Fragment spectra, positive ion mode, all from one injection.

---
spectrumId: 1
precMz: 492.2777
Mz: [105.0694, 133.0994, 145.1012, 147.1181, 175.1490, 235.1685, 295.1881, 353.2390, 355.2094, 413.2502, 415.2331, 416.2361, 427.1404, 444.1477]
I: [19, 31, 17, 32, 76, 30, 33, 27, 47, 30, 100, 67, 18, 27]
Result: Ion formula C23H42NO10+; adduct and structure open. A better scan would help confirm this. tR 5.4 min.
Assigned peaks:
- 415.2331 C21H35O8+ (loss of C2H7NO2)
- 413.2502 C22H37O7+ (loss of CH5NO3)
- 355.2094 C19H31O6+
- 295.1881 C17H27O4+
- 235.1685 C15H23O2+
- 145.1012 C11H13+
- 105.0694 C8H9+

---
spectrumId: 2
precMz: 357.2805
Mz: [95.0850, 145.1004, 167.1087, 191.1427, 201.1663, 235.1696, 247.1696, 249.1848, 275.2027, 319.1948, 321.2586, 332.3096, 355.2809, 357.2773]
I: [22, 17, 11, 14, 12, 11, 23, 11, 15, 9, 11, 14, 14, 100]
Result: Ion formula C24H37O2+; adduct and structure open. A better scan would help confirm this. tR 5.4 min.

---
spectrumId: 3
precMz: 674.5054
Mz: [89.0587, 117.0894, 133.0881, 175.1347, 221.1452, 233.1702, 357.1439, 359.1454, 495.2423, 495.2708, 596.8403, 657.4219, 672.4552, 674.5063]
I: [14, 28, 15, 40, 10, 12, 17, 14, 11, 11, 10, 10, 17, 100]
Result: Best ion formula, uncertain: C33H72NO12+. A better scan would help confirm this. tR 5.4 min.

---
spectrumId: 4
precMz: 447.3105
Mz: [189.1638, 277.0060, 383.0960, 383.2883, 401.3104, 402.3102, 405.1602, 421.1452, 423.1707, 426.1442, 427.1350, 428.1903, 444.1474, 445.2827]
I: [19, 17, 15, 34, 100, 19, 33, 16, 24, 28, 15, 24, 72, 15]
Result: Ion formula C27H43O5+; adduct and structure open. Much of the strong signal is not assigned to this ion. tR 5.5 min.

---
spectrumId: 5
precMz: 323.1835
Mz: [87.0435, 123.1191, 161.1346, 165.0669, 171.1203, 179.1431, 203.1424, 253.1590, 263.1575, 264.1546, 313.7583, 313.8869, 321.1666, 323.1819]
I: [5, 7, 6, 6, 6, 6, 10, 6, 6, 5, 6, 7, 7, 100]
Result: Best ion formula, uncertain: C16H28NaO5+. A better scan would help confirm this. tR 5.3 min.

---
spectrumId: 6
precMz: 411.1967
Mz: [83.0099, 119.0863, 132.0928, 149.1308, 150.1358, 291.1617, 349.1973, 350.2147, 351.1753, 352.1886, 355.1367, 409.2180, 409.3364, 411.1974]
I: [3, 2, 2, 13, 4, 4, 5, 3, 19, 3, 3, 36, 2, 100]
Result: Ion formula C19H32NaO8+; adduct and structure open. A better scan would help confirm this. tR 5.3 min.

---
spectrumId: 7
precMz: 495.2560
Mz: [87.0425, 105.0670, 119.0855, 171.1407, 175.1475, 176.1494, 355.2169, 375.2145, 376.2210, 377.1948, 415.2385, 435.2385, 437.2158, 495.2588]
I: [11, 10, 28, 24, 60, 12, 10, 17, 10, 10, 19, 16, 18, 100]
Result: Best ion formula, uncertain: C24H40NaO9+. A better scan would help confirm this. tR 5.5 min.
Assigned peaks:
- 495.2588 precursor
- 435.2385 C24H35O7+ (loss of H5NaO2)
- 376.2210 C20H33NaO5+•
- 175.1475 C13H19+
- 119.0855 C9H11+

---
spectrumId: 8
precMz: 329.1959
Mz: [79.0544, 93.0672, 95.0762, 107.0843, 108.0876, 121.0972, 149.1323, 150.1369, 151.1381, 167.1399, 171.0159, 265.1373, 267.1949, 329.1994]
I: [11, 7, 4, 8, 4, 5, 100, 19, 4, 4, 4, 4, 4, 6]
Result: Best ion formula, uncertain: C17H29O6+. A better scan would help confirm this. tR 5.4 min.
Assigned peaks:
- 267.1949 C16H27O3+ (loss of CH2O3)
- 149.1323 C11H17+
- 107.0843 C8H11+
- 79.0544 C6H7+

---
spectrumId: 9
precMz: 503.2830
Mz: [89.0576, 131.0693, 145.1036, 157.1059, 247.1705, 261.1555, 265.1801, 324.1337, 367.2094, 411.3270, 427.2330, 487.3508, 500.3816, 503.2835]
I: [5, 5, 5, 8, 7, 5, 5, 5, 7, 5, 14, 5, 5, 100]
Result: No confident formula. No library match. tR 5.5 min.

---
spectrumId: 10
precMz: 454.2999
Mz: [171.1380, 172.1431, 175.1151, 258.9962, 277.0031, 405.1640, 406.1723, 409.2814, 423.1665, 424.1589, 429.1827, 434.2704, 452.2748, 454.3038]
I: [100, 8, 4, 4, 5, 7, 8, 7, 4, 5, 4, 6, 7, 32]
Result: C21H44NO9+; most likely C21H40O9 as [M+NH4]+. No structure assigned. A better scan would help confirm this. tR 5.5 min.
Structure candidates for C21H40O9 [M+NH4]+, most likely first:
- 0.21 CCCCCCCC(=O)OCCOCCOCCOCCOCCOCC(=O)OC
- 0.20 CCCCCCCC(=O)OCCOCCOCCOCCOCCOCCC(=O)O
- 0.59 not listed
Assigned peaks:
- 454.3038 precursor
- 171.1380 C10H19O2+

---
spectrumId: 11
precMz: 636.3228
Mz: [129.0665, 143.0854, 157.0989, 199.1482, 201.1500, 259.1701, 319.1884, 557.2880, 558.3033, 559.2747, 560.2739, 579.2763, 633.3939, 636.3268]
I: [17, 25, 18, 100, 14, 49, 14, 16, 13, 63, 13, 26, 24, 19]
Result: Low-mass fragments fit 143.0854 C11H11+. No confident formula. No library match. tR 5.4 min.

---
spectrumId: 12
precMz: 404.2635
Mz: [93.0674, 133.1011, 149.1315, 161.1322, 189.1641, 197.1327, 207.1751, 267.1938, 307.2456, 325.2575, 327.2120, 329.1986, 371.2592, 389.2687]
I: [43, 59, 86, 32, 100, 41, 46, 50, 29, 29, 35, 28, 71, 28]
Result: Best ion formula, uncertain: C20H38NO7+. A better scan would help confirm this. tR 5.3 min.
Assigned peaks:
- 307.2456 C16H35O5+ (loss of C4H3NO2)
- 267.1938 C16H27O3+
- 207.1751 C14H23O+
- 197.1327 C15H17+
- 189.1641 C14H21+
- 161.1322 C12H17+
- 149.1315 C11H17+
- 133.1011 C10H13+

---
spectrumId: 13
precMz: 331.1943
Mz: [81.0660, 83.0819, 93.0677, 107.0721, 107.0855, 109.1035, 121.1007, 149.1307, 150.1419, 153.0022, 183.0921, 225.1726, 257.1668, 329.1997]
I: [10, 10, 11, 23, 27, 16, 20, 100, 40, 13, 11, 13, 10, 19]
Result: Low-mass fragments fit 121.1007 C9H13+, 107.0855 C8H11+. No confident formula. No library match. tR 5.4 min.

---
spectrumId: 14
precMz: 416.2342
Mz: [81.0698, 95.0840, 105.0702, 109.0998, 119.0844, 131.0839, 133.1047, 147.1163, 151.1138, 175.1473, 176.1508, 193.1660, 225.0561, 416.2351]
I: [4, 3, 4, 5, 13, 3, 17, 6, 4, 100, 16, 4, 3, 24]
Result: C23H34N3O2S+; most likely C23H33N3O2S as [M+H]+. No structure assigned. tR 5.5 min.
Structure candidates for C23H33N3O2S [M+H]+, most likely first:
- 0.53 Cc1cc(C(C)(C)C)cc(C)c1CN1CCN(c2ccc(S(N)(=O)=O)cc2)CC1
- 0.47 not listed
Assigned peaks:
- 416.2351 precursor
- 175.1473 C13H19+
- 147.1163 C11H15+
- 133.1047 C7H17S+
- 119.0844 C9H11+
- 105.0702 C8H9+
- 81.0698 C6H9+

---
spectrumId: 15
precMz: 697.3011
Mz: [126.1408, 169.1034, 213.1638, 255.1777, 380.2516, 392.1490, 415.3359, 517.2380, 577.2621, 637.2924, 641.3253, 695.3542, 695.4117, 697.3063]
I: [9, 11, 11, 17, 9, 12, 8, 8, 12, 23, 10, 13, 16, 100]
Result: Best ion formula, uncertain: C32H50NaO15+. A better scan would help confirm this. tR 5.3 min.

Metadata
Sample origin: Homo sapiens
Mass spectrometer: maXis
Study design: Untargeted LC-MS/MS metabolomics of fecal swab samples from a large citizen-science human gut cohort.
Material: feces
Extract: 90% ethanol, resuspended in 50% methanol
Data set: AmericanGut3K dataset
